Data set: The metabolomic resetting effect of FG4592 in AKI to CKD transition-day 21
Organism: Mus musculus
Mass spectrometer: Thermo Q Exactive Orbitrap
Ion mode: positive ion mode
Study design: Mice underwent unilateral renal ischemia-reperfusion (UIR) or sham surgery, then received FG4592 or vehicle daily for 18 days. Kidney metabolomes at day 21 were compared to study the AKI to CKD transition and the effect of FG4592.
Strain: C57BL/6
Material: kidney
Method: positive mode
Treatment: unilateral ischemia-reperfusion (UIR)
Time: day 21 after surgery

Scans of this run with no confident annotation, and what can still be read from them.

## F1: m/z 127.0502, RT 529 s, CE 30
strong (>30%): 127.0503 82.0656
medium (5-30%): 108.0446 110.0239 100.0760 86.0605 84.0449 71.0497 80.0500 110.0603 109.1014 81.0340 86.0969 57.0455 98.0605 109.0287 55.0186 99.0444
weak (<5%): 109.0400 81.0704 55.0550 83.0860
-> Ion C5H7N2O2+, likely [M+H]+ of C5H6N2O2; structure open. The spectrum may be mixed.

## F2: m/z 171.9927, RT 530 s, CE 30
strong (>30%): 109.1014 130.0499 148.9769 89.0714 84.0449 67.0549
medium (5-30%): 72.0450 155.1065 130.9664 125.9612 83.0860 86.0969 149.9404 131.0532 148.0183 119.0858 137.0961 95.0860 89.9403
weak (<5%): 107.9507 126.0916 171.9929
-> No annotation. The spectrum may be mixed.

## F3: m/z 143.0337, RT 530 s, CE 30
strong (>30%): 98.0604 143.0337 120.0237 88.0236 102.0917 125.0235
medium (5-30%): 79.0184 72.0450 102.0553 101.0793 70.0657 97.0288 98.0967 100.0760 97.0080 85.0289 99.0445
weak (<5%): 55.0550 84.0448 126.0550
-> Mass differences fit H2O to 125.0235. Low-mass fragments fit 125.0235 C6H5O3+, 99.0445 C5H7O2+, 97.0288 C5H5O2+, 85.0289 C4H5O2+, 79.0184 C5H3O+. The spectrum may be mixed.

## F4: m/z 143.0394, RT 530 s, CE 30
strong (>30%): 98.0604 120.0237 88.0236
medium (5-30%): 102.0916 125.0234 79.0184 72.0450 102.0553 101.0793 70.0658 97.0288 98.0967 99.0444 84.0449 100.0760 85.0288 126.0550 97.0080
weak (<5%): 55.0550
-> Low-mass fragments fit 98.0604 C5H8NO+, 84.0449 C4H6NO+, 72.0450 C3H6NO+, 70.0658 C4H8N+. The spectrum may be mixed.

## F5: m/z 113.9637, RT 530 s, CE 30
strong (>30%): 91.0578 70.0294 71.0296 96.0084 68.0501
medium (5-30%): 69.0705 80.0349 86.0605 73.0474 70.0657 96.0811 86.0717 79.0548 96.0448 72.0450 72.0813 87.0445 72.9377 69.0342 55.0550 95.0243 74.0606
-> No confident match or formula. The spectrum may be mixed.

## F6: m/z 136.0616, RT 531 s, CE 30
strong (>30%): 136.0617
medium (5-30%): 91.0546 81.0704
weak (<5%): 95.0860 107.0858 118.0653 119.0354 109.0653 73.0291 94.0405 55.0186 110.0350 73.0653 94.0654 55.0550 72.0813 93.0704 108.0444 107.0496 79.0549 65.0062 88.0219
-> Best ion formula, uncertain: C5H6N5+. The spectrum may be mixed.

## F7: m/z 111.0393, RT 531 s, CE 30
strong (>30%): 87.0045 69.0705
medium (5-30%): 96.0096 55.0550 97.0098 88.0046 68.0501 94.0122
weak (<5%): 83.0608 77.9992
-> No annotation. The spectrum may be mixed.

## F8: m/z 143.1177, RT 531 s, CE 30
strong (>30%): 98.0604 [C5H8NO+ (C2H7N lost)]
medium (5-30%): 88.0236 120.0237 72.0450 [C3H6NO+ (C4H9N lost)] 79.0183 102.0916 [C5H12NO+ (C2H3N lost)] 125.0234 143.1178 [C7H15N2O+ (precursor)] 102.0553 97.0287 98.0967 [C6H12N+ (CH3NO lost)] 70.0657 [C4H8N+ (C3H7NO lost)] 99.0444
weak (<5%): 55.0550 [C4H7+ (C3H8N2O lost)] 101.0791
-> Best ion formula, uncertain: C7H15N2O+. The spectrum may be mixed.

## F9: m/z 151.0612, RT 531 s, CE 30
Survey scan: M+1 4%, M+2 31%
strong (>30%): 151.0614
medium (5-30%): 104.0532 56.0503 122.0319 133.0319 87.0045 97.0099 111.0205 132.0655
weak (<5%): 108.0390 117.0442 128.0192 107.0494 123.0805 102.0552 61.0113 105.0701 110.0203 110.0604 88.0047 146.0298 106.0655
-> Best ion formula, uncertain: C5H12NO2S+. The selected precursor is its M+1 isotope peak.

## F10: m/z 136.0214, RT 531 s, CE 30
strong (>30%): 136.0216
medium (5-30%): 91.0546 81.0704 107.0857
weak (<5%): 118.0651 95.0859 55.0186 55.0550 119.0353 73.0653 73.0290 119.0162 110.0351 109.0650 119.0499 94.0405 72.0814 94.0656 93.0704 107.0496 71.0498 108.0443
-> Best ion formula, uncertain: C7H6NS+. This spectrum alone may not be enough to confirm it. The spectrum may be mixed.

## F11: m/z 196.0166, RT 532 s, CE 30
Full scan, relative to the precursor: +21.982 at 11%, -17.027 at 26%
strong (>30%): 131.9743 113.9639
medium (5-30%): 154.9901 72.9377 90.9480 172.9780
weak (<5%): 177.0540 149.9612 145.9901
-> Reads as inorganic or metal-containing ion.

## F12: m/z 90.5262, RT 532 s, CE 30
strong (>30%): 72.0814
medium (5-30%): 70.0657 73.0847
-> No confident match or formula. The spectrum may be mixed.

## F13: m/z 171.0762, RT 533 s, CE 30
strong (>30%): 130.0499 [C5H8NO3+ (C2H3N lost)] 84.0449 [C4H6NO+ (C3H5NO2 lost)] 89.0714 [C3H9N2O+ (C4H2O2 lost)] 148.9769
medium (5-30%): 72.0450 [C3H6NO+ (C4H5NO2 lost)] 109.1014 148.0184 83.0860 [C6H11+ (CN2O3 lost)] 146.9612 130.9664 67.0548 [C5H7+ (C2H4N2O3 lost)] 125.9611
weak (<5%): 128.9509
-> [M+H-H2O]+ of C7H12N2O4; best candidate, uncertain: Aceglutamide, CC(=O)NC(CCC(N)=O)C(=O)O. The spectrum may be mixed.
Ranked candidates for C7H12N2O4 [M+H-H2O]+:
- 55% Aceglutamide, CC(=O)NC(CCC(N)=O)C(=O)O
- 45% other

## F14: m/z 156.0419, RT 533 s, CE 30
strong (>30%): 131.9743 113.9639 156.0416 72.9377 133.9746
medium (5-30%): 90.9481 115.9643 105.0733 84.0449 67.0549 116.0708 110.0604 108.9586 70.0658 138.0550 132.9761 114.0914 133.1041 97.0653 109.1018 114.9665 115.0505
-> Best ion formula, uncertain: C8H7NNaO+. Another ion of the same compound would help confirm this. Some main peaks are unassigned, so the spectrum may be mixed. The spectrum may be mixed.

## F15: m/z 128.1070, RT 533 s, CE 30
strong (>30%): 82.0656 [C5H8N+ (C2H6O lost)] 128.1071 [C7H14NO+ (precursor)] 69.0705 [C5H9+ (C2H5NO lost)] 84.0449 [C4H6NO+ (C3H8 lost)] 100.0760 [C5H10NO+ (C2H4 lost)] 83.0609
medium (5-30%): 110.0603 55.0550 [C4H7+ (C3H7NO lost)] 86.0605 [C4H8NO+ (C3H6 lost)] 57.0455 86.0969 [C5H12N+ (C2H2O lost)] 57.0707 [C4H9+ (C3H5NO lost)] 73.0654 [C4H9O+ (C3H5N lost)] 83.0860 [C6H11+ (CH3NO lost)] 111.1171 110.0240 83.0498 [C5H7O+ (C2H7N lost)] 71.0861 [C5H11+ (C2H3NO lost)] 71.0499 [C4H7O+ (C3H7N lost)] 87.0445 57.0342 [C3H5O+ (C4H9N lost)] 55.0186 [C3H3O+ (C4H11N lost)]
-> Ion C7H14NO+, likely [M+H]+ of C7H13NO; structure open. The spectrum may be mixed.

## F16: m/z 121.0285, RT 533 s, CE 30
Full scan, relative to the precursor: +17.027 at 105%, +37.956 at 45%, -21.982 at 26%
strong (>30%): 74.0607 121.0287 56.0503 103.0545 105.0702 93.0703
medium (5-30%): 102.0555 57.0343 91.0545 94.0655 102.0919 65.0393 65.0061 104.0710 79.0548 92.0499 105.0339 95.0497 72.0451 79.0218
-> Best ion formula, uncertain: C7H5O2+. This spectrum alone may not be enough to confirm it.

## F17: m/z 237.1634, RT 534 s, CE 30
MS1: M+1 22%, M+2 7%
strong (>30%): 131.0856 [C10H11+ (C8H10 lost)]
medium (5-30%): 237.1660 [C18H21+ (precursor)] 107.0857 [C8H11+ (C10H10 lost)] 190.9878 222.1394 172.9778
weak (<5%): 132.0889
-> Ion formula C18H21+; adduct and structure open. A better scan would help confirm this.

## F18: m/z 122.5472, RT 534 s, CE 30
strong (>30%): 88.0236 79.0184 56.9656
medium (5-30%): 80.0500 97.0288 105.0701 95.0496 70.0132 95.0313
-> No annotation. The spectrum may be mixed.

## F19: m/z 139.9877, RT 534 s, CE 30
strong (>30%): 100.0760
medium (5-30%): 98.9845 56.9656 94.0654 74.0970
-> No annotation. The spectrum may be mixed.

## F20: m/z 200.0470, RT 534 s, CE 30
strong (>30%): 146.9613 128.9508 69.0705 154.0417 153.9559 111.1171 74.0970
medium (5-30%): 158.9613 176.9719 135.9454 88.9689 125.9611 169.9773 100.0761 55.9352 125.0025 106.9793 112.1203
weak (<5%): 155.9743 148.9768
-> Ion C9H11ClNO2+, likely [M+H]+ of C9H10ClNO2; structure open. Some main peaks are unassigned, so the spectrum may be mixed. The spectrum may be mixed.

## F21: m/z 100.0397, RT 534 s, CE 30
strong (>30%): 58.0295 [C2H4NO+ (C2H2O lost)] 69.0341 60.0451
medium (5-30%): 82.0655
-> Ion C4H6NO2+, likely [M+H]+ of C4H5NO2; structure open. The spectrum may be mixed.

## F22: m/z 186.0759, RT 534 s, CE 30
strong (>30%): 83.0860 [C6H11+ (C2HNO4 lost)] 88.0219 140.0704 [C7H10NO2+ (CH2O2 lost)] 144.0656 [C6H10NO3+ (C2H2O lost)] 126.0552 [C6H8NO2+ (C2H4O2 lost)] 98.0604 [C5H8NO+ (C3H4O3 lost)] 186.0758 [C8H12NO4+ (precursor)] 149.0711
medium (5-30%): 140.1072 181.9507 167.0813 111.0810 [C7H11O+ (CHNO3 lost)] 114.0553 [C5H8NO2+ (C3H4O2 lost)] 84.0451 [C4H6NO+ (C4H6O3 lost)] 84.9602 140.1435 85.0289 [C4H5O2+ (C4H7NO2 lost)] 146.9612 123.9453 70.0658 [C4H8N+ (C4H4O4 lost)] 158.0813 [C7H12NO3+ (CO lost)] 55.9352
-> Best ion formula, uncertain: C8H12NO4+. The spectrum may be mixed.
